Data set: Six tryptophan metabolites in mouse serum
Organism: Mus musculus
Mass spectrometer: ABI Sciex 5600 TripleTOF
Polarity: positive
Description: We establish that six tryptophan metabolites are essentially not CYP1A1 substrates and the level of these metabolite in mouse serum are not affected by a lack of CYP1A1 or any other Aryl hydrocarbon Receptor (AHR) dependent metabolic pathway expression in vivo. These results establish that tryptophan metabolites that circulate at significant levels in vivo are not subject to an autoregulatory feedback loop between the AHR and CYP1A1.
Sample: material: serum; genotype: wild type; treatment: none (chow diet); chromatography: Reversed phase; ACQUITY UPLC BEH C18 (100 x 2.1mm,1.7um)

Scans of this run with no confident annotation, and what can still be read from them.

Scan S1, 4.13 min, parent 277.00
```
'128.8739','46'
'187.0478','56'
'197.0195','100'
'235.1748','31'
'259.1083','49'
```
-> Reads as inorganic or metal-containing ion. This scan alone may not settle the call.

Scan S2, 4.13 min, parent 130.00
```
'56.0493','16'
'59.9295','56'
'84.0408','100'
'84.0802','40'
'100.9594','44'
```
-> Reads as inorganic or metal-containing ion. This scan alone may not settle the call.

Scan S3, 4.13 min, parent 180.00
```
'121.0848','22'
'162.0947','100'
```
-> Reads as inorganic or metal-containing ion. This scan alone may not settle the call.

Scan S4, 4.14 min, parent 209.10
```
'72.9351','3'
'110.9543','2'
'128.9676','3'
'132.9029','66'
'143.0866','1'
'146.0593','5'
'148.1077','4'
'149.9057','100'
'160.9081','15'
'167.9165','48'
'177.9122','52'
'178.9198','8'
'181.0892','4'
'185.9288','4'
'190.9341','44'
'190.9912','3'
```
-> Reads as inorganic or metal-containing ion.

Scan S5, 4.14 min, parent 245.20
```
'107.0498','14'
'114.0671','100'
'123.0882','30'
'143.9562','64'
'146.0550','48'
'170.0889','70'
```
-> Reads as inorganic or metal-containing ion. This scan alone may not settle the call.

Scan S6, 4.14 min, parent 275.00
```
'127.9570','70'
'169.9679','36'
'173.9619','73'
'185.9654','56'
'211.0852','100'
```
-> Reads as inorganic or metal-containing ion. This scan alone may not settle the call.

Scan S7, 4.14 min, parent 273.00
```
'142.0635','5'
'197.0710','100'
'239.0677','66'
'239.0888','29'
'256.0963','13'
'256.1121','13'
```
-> Reads as inorganic or metal-containing ion. This scan alone may not settle the call.

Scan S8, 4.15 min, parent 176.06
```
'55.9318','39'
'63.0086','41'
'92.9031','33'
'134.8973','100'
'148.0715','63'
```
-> Reads as inorganic or metal-containing ion. This scan alone may not settle the call.

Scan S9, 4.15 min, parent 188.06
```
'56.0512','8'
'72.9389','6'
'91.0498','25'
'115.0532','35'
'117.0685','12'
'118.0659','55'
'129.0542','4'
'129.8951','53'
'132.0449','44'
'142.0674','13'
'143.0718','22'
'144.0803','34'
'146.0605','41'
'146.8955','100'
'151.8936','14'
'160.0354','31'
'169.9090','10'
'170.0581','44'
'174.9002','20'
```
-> Reads as inorganic or metal-containing ion. This scan alone may not settle the call.

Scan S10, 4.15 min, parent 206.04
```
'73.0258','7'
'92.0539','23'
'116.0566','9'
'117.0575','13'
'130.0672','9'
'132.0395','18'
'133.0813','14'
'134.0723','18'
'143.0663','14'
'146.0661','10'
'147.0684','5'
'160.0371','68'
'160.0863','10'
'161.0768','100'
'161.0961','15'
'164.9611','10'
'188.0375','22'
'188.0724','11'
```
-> Reads as siloxane background ion. This scan alone may not settle the call.

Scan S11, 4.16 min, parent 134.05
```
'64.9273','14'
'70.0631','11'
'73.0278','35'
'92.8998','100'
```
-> Reads as inorganic or metal-containing ion. This scan alone may not settle the call.

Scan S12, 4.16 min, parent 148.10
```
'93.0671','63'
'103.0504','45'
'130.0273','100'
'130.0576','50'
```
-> Reads as inorganic or metal-containing ion. This scan alone may not settle the call.

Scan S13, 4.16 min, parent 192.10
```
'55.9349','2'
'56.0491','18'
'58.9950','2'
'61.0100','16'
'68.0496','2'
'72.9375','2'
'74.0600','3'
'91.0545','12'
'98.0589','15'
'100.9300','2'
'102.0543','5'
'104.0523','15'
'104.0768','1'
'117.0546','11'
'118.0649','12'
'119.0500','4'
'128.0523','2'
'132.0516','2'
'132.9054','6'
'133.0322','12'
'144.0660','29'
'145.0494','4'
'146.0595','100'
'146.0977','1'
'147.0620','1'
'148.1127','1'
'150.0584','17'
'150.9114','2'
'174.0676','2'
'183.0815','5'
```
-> Reads as inorganic or metal-containing ion. This scan alone may not settle the call.

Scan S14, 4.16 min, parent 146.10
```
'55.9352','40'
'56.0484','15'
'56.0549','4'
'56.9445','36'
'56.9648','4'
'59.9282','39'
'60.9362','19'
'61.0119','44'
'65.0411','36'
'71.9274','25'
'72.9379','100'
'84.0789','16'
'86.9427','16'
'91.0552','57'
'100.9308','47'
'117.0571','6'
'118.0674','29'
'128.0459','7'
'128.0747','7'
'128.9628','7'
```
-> Reads as inorganic or metal-containing ion. This scan alone may not settle the call.

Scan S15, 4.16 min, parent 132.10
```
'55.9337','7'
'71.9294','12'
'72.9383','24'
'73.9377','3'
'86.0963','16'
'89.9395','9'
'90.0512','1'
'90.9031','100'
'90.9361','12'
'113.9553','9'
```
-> Small ions: 86.0963 C5H12N+. Often a marker: 86.0963 (leucine or isoleucine immonium); isomers are possible. The spectrum may be mixed.

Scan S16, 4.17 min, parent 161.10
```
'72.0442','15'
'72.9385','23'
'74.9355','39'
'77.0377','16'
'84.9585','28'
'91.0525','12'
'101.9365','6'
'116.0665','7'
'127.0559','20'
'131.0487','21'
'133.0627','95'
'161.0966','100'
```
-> Reads as inorganic or metal-containing ion. This scan alone may not settle the call.
